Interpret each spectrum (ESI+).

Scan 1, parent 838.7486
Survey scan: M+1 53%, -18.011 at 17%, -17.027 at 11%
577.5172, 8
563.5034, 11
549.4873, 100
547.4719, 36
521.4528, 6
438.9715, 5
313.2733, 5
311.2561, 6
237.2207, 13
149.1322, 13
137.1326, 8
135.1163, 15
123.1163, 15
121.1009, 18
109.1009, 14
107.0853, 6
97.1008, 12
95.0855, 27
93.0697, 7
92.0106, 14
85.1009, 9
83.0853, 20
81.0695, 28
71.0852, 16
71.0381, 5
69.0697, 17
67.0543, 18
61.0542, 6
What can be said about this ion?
Ion formula probably C51H100NO7+. Retention 22.8 min. Energy setting: 30.
Assigned peaks: 67.0543: C5H7+; 69.0697: C5H9+; 71.0852: C5H11+; 81.0695: C6H9+; 83.0853: C6H11+; 85.1009: C6H13+; 93.0697: C7H9+; 95.0855: C7H11+; 97.1008: C7H13+; 107.0853: C8H11+; 109.1009: C8H13+; 121.1009: C9H13+; 123.1163: C9H15+; 135.1163: C10H15+; 137.1326: C10H17+; 149.1322: C11H17+; 237.2207: C16H29O+; 311.2561: C19H35O3+; 313.2733: C19H37O3+; 549.4873: C35H65O4+; 563.5034: C36H67O4+; 577.5172: C37H69O4+

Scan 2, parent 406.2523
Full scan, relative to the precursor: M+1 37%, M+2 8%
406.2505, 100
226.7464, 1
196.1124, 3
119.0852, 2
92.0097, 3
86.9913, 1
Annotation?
Ion formula probably C30H32N+. Retention 22.8 min. Energy setting: 30.

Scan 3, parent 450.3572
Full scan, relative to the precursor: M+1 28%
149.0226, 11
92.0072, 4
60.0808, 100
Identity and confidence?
The ion is C27H48NO4+. This scan alone may not settle the call. Retention 22.8 min. Energy setting: 30.
Assigned peaks: 60.0808: C3H10N+; 149.0226: C8H5O3+

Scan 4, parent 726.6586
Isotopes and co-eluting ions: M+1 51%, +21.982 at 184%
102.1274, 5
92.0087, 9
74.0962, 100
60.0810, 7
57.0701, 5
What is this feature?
Ion formula probably C44H88NO6+. This scan alone may not settle the call. Retention 22.8 min. Energy setting: 30.
Assigned peaks: 57.0701: C4H9+; 60.0810: C3H10N+; 74.0962: C4H12N+; 102.1274: C6H16N+

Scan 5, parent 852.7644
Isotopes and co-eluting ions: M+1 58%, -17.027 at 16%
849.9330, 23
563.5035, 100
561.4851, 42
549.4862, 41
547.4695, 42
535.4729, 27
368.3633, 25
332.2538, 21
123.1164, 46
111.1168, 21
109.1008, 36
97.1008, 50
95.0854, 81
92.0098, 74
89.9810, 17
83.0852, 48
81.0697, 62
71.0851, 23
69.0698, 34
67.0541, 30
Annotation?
Likely formula C52H98O7 ([M+NH4]+, ion C52H102NO7+). Retention 22.8 min. Energy setting: 30.
Assigned peaks: 67.0541: C5H7+; 69.0698: C5H9+; 71.0851: C5H11+; 81.0697: C6H9+; 83.0852: C6H11+; 95.0854: C7H11+; 97.1008: C7H13+; 109.1008: C8H13+; 111.1168: C8H15+; 123.1164: C9H15+; 549.4862: C35H65O4+; 563.5035: C36H67O4+

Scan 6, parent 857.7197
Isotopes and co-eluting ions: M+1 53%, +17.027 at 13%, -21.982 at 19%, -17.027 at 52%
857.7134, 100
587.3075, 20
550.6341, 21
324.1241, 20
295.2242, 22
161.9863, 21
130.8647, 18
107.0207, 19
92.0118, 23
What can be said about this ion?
Ion formula probably C52H98NaO7+. This ion alone may not settle the call. Retention 22.8 min. Energy setting: 30.

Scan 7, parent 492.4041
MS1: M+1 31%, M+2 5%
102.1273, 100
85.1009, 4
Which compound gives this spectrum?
Ion formula probably C30H54NO4+. Retention 22.8 min. Energy setting: 30.
Assigned peaks: 85.1009: C6H13+

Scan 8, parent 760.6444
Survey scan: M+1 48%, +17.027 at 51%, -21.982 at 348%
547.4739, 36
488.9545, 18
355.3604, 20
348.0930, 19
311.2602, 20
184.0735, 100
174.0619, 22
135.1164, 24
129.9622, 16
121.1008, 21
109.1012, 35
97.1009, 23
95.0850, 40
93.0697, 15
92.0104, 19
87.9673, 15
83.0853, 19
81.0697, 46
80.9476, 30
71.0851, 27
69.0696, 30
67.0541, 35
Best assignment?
Low-mass fragments fit 135.1164 C10H15+, 121.1008 C9H13+, 109.1012 C8H13+, 97.1009 C7H13+, 95.0850 C7H11+, 93.0697 C7H9+, 83.0853 C6H11+, 81.0697 C6H9+, 71.0851 C5H11+, 69.0696 C5H9+, 67.0541 C5H7+. Retention 22.8 min. Energy setting: 30.

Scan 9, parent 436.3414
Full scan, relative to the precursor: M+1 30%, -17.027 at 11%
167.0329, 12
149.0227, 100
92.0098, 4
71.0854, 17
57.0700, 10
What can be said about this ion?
Likely formula C26H42O4 ([M+NH4]+, ion C26H46NO4+). Retention 22.9 min. Energy setting: 30.
Chance of each structure for C26H42O4 [M+NH4]+: 11% Dinonyl phthalate, CCCCCCCCCOC(=O)c1ccccc1C(=O)OCCCCCCCCC; 5% Octyl decyl phthalate, CCCCCCCCCCOC(=O)c1ccccc1C(=O)OCCCCCCCC; 4% 1-O-heptyl 2-O-undecyl benzene-1,2-dicarboxylate, CCCCCCCCCCCOC(=O)c1ccccc1C(=O)OCCCCCCC; 3% bis(2-ethylheptyl) benzene-1,2-dicarboxylate, CCCCCC(CC)COC(=O)c1ccccc1C(=O)OCC(CC)CCCCC; 77% none of these
Assigned peaks: 57.0700: C4H9+; 71.0854: C5H11+; 149.0227: C8H5O3+; 167.0329: C8H7O4+

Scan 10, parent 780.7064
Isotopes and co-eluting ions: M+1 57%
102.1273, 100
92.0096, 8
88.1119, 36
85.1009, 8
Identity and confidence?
Low-mass fragments fit 102.1273 C6H16N+, 88.1119 C5H14N+, 85.1009 C6H13+. Retention 22.8 min. Energy setting: 30.

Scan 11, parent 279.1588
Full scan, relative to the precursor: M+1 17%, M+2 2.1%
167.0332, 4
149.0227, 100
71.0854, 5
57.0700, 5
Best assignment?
[M+H]+ of C16H22O4; best candidate, uncertain: MEHP, CCCCC(CC)COC(=O)c1ccccc1C(=O)O. Retention 22.8 min. Energy setting: 30.
Chance of each structure for C16H22O4 [M+H]+: 67% MEHP, CCCCC(CC)COC(=O)c1ccccc1C(=O)O; 4% Octyl hydrogen phthalate, CCCCCCCCOC(=O)c1ccccc1C(=O)O; 29% none of these
Assigned peaks: 57.0700: C4H9+; 71.0854: C5H11+; 149.0227: C8H5O3+; 167.0332: C8H7O4+

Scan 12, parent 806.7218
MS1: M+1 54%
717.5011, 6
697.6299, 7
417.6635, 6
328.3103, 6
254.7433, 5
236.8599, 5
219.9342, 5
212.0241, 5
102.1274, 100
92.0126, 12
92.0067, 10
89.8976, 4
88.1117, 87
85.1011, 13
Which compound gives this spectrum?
Ion formula probably C50H96NO6+. Retention 22.8 min. Energy setting: 30.
Assigned peaks: 85.1011: C6H13+; 697.6299: C43H85O6+

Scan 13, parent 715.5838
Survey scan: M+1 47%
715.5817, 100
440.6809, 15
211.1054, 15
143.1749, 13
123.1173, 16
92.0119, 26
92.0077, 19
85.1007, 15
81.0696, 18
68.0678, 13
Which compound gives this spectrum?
The ion is C43H80NaO6+. This scan alone may not settle the call. Retention 22.8 min. Energy setting: 30.

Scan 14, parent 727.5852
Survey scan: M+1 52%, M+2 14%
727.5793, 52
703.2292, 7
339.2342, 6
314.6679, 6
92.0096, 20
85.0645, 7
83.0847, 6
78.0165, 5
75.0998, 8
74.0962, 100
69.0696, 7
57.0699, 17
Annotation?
The ion is C44H80NaO6+. This ion alone may not settle the call. Some main peaks are unassigned, so the spectrum may be mixed. Retention 22.8 min. Energy setting: 30.

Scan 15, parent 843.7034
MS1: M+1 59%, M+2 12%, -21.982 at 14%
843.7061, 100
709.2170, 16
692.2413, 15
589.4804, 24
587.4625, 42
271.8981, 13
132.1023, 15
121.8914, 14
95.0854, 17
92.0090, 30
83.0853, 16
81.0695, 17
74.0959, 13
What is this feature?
Ion formula probably C51H96NaO7+. Retention 22.8 min. Energy setting: 30.
Assigned peaks: 81.0695: C6H9+; 83.0853: C6H11+; 95.0854: C7H11+; 587.4625: C35H64NaO5+; 843.7061: precursor

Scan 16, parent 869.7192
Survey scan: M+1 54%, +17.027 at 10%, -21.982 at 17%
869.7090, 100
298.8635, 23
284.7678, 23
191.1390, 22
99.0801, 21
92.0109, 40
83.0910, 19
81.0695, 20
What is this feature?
The ion is C53H98NaO7+. This ion alone may not settle the call. Retention 22.8 min. Energy setting: 30.

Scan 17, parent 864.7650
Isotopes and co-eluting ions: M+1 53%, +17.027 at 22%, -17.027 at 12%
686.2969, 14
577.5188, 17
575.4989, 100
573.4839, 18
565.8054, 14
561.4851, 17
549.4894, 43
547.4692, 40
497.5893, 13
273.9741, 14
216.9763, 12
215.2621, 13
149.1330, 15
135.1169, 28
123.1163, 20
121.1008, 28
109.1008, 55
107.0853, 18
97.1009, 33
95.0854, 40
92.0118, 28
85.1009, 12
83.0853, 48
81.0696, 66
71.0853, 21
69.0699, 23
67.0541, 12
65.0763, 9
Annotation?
The ion is C53H102NO7+. Class: Glycerolipids. Retention 22.8 min. Energy setting: 30.
Assigned peaks: 67.0541: C5H7+; 69.0699: C5H9+; 71.0853: C5H11+; 81.0696: C6H9+; 83.0853: C6H11+; 85.1009: C6H13+; 95.0854: C7H11+; 97.1009: C7H13+; 107.0853: C8H11+; 109.1008: C8H13+; 121.1008: C9H13+; 123.1163: C9H15+; 135.1169: C10H15+; 149.1330: C11H17+; 547.4692: C35H63O4+; 561.4851: C36H65O4+; 577.5188: C37H69O4+

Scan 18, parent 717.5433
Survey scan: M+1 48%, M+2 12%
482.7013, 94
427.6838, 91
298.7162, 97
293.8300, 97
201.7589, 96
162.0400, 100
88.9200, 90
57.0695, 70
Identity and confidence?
The ion is C42H78KO6+. This ion alone may not settle the call. Some main peaks are unassigned, so the spectrum may be mixed. Retention 22.8 min. Energy setting: 30.

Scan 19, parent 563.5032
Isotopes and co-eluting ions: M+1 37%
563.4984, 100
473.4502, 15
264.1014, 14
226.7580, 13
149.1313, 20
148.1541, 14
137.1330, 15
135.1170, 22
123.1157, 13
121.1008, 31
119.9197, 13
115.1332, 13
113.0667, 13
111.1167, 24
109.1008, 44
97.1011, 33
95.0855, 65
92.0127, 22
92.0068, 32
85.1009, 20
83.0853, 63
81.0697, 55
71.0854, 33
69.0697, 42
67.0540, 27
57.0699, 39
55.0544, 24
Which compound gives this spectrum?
Ranked ion formulas (unconfirmed): C36H67O4+, score 0.77. Assuming C36H67O4+: assigned ions: 149.1313 C11H17+, 137.1330 C10H17+, 135.1170 C10H15+, 123.1157 C9H15+, 121.1008 C9H13+, 111.1167 C8H15+, 109.1008 C8H13+, 97.1011 C7H13+, 95.0855 C7H11+, 85.1009 C6H13+, 83.0853 C6H11+, 81.0697 C6H9+, 71.0854 C5H11+, 69.0697 C5H9+, 67.0540 C5H7+, 57.0699 C4H9+, 55.0544 C4H7+. Retention 22.8 min. Energy setting: 30.

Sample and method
Source: Mus musculus
Instrument: Thermo Q Exactive Orbitrap
This injection: dose: 100 uM; material: differentiated adipocytes (cultured cells); treatment: branched-chain fatty acid mix (iso-FA 16:0, iso-FA 17:0, anteiso-FA 17:0); time: 96 h; strain: 3T3-L1; genotype: wild type
Dataset: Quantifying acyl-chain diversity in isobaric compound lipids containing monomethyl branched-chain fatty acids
